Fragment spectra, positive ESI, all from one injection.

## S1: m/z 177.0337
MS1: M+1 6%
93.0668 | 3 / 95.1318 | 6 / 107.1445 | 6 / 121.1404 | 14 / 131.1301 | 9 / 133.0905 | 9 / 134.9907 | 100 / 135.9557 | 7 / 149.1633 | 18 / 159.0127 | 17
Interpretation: Likely inorganic or metal-containing ion. This scan alone may not settle the call. Elutes at 162 s. Energy setting: 35.

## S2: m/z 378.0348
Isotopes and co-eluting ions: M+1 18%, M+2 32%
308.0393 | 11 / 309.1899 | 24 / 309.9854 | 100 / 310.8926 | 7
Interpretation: Likely inorganic or metal-containing ion. Elutes at 171 s. Energy setting: 35.

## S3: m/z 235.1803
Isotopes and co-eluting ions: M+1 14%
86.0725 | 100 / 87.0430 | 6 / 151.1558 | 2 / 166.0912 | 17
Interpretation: Tentative composition C14H23N2O+. This scan alone may not settle the call. Elutes at 166 s. Energy setting: 35.

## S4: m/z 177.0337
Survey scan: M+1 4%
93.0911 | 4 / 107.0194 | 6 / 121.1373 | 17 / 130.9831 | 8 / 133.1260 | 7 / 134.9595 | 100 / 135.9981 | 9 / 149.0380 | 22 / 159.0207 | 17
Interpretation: Likely inorganic or metal-containing ion. This scan alone may not settle the call. Elutes at 168 s. Energy setting: 35.

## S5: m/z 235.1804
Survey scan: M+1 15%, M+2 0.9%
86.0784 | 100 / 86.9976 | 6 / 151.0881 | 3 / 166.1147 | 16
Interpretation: Tentative composition C14H23N2O+. Much of the strong signal is not assigned to this ion. Elutes at 170 s. Energy setting: 35.

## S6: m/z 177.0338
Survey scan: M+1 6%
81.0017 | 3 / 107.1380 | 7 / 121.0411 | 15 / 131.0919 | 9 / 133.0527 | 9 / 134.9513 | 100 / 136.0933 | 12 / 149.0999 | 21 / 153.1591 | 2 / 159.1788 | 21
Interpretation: Likely inorganic or metal-containing ion. This scan alone may not settle the call. Elutes at 166 s. Energy setting: 35.

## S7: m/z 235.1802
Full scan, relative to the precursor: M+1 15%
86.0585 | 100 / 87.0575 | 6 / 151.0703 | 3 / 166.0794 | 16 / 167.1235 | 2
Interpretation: Tentative composition C14H23N2O+. This scan alone may not settle the call. Elutes at 168 s. Energy setting: 35.
Peak assignments: m/z 86.0585 C4H8NO+

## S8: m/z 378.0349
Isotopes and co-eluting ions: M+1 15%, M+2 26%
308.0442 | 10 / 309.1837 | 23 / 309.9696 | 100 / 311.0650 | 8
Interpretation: Likely inorganic or metal-containing ion. This scan alone may not settle the call. Elutes at 169 s. Energy setting: 35.

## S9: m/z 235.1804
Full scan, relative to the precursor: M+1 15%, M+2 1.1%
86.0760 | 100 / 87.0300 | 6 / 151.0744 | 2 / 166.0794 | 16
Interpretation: Tentative composition C14H23N2O+. This scan alone may not settle the call. Much of the strong signal is not assigned to this ion. Elutes at 171 s. Energy setting: 35.

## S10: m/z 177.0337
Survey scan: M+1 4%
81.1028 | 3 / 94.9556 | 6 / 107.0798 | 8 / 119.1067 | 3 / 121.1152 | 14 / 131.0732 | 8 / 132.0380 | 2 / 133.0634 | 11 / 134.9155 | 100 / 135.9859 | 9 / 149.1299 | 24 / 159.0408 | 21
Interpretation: Likely inorganic or metal-containing ion. This scan alone may not settle the call. Elutes at 164 s. Energy setting: 35.

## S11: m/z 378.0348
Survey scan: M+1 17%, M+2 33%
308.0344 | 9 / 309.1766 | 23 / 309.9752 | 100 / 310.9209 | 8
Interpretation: Likely inorganic or metal-containing ion. This scan alone may not settle the call. Elutes at 165 s. Energy setting: 35.

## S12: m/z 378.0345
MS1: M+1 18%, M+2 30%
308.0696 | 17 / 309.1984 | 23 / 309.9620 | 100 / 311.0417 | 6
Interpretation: Likely inorganic or metal-containing ion. Elutes at 163 s. Energy setting: 35.

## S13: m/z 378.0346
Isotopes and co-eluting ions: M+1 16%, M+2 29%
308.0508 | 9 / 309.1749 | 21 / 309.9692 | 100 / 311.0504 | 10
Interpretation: Likely inorganic or metal-containing ion. This scan alone may not settle the call. Elutes at 167 s. Energy setting: 35.

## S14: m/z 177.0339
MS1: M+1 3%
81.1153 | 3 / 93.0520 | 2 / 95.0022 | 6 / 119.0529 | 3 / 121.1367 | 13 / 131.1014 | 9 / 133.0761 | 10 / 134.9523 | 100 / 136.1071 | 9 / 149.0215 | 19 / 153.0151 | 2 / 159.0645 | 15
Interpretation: Likely inorganic or metal-containing ion. This scan alone may not settle the call. Elutes at 170 s. Energy setting: 35.

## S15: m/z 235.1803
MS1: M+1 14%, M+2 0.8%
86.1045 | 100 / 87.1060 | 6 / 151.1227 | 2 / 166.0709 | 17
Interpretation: Tentative composition C14H23N2O+. This scan alone may not settle the call. Much of the strong signal is not assigned to this ion. Elutes at 164 s. Energy setting: 35.

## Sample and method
Listed for the study as a whole: Jatropha curcas, blank sample
Mass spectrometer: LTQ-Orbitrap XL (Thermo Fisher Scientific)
Sample: organism: Jatropha curcas; tissue: fruit; isolate: KDRI2022_SE15_JC0001; dev stage: stage 1 (female flower-buds)
Data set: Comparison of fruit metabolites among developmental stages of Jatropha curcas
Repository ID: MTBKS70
